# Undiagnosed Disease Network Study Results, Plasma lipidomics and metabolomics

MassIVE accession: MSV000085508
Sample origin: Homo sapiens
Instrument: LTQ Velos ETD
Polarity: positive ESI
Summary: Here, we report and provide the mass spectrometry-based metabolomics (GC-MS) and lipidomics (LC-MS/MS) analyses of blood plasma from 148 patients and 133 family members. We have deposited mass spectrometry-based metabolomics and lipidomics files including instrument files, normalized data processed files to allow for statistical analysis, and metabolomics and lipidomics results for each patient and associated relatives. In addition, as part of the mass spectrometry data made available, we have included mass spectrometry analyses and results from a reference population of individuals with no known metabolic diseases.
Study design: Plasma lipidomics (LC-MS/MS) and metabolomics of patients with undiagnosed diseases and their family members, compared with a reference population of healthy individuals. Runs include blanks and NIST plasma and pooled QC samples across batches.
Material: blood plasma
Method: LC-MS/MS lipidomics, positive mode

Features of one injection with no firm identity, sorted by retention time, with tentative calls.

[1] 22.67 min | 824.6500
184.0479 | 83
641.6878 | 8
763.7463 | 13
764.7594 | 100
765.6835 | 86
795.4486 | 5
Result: Tentative composition C48H91NO7P+. This scan alone may not settle the call.

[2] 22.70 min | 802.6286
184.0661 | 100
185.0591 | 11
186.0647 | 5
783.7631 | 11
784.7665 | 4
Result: Tentative composition C45H89NO8P+. This scan alone may not settle the call.

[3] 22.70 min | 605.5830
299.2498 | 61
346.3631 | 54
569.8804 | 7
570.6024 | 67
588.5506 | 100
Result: Reads as inorganic or metal-containing ion. (p = 0.80)

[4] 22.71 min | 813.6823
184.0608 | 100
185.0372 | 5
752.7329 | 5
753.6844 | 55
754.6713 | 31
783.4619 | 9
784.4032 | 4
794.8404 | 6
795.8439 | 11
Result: Tentative composition C47H94N2O6P+.

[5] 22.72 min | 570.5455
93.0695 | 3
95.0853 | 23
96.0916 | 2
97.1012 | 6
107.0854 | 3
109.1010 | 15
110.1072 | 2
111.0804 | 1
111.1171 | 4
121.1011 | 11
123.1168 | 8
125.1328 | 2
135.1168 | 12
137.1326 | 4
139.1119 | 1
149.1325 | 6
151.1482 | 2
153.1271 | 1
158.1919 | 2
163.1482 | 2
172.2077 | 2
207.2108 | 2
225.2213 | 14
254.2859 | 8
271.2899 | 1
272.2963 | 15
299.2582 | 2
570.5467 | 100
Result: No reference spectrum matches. No confident formula. Small ions: 163.1482 C12H19+, 153.1271 C10H17O+, 151.1482 C11H19+, 149.1325 C11H17+, 139.1119 C9H15O+, 137.1326 C10H17+, 135.1168 C10H15+, 125.1328 C9H17+, 123.1168 C9H15+, 121.1011 C9H13+, 111.1171 C8H15+, 111.0804 C7H11O+, 109.1010 C8H13+, 107.0854 C8H11+, 97.1012 C7H13+, 95.0853 C7H11+, 93.0695 C7H9+.

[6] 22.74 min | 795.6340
146.9818 | 17 (C2H5NaO4P+)
572.5764 | 3
612.5685 | 100
613.5728 | 24
736.5618 | 34 (C41H80NNaO6P+)
737.5652 | 9
Result: Ion C44H89N2NaO6P+, likely [M+Na]+ of C44H89N2O6P; structure open. (p = 0.78)

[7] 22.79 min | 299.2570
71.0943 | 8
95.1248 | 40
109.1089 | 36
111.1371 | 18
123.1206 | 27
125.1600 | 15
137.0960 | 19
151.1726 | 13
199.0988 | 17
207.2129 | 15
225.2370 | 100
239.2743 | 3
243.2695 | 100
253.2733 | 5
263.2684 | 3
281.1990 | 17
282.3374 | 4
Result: Tentative composition C18H35O3+. This scan alone may not settle the call.

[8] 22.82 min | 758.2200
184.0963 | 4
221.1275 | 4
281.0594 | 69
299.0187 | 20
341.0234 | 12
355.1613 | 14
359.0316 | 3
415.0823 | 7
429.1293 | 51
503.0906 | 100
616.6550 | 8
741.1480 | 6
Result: Reads as siloxane background ion. This scan alone may not settle the call. (p = 0.93)

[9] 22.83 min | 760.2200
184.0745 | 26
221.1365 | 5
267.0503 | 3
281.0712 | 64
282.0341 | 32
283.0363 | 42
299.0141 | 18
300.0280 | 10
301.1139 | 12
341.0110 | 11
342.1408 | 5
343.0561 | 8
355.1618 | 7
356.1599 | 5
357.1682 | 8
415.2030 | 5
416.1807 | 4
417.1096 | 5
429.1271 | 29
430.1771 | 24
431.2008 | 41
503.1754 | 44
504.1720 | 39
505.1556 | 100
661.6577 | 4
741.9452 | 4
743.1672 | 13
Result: Reads as siloxane background ion. This scan alone may not settle the call. (p = 0.93)

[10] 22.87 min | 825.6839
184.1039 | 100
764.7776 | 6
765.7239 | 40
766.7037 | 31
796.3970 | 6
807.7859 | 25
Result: The ion is C48H94N2O6P+. This scan alone may not settle the call. Much of the strong signal is not assigned to this ion.

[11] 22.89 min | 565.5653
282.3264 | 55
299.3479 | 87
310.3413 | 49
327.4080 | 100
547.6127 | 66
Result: The ion is C36H73N2O2+. This scan alone may not settle the call. Much of the strong signal is not assigned to this ion.

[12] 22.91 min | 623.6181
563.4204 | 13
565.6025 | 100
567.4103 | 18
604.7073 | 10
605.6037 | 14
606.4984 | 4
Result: Reads as inorganic or metal-containing ion. This scan alone may not settle the call. (p = 0.78)

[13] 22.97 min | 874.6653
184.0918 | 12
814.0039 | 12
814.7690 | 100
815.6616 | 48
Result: Tentative composition C52H93NO7P+. This scan alone may not settle the call. Much of the strong signal is not assigned to this ion.

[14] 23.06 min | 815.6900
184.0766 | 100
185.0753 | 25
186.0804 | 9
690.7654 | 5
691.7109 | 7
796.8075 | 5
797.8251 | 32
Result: A weak lead: SM 42:2;O2, C47H93N2O6P, [M+H]+. The selected precursor is its M+2 isotope peak. (p = 0.60)

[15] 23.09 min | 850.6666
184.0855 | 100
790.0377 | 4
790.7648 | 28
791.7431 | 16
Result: Tentative composition C50H93NO7P+. This scan alone may not settle the call. (p = 0.83)

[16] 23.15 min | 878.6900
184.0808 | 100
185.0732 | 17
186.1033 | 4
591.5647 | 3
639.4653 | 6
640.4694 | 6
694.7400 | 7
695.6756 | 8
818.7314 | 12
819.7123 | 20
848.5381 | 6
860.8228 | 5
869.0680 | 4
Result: Tentative composition C52H95NO7P+. The selected precursor is its M+2 isotope peak.

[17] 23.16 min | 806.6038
361.3162 | 16
387.3084 | 32
392.3065 | 9
415.3683 | 3
420.3602 | 100
446.3616 | 86 (C28H48NO3+)
665.6863 | 13
747.6732 | 3
788.7563 | 26
Result: A weak lead: PE 42:4, C47H86NO8P, [M+H-H2O]+. (p = 0.58)

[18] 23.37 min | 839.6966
184.0121 | 100
715.6881 | 5
778.7604 | 7
779.7199 | 49
780.6994 | 29 (C48H95NO4P+)
809.6058 | 3
810.3892 | 5
821.7584 | 29
Result: Likely the lipid SM 44:3;O2 (C49H95N2O6P, [M+H]+). This scan alone may not settle the call. (p = 0.74)

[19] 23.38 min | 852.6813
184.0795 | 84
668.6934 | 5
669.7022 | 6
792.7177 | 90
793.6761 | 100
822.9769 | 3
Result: Tentative composition C50H95NO7P+. This scan alone may not settle the call. Much of the strong signal is not assigned to this ion.
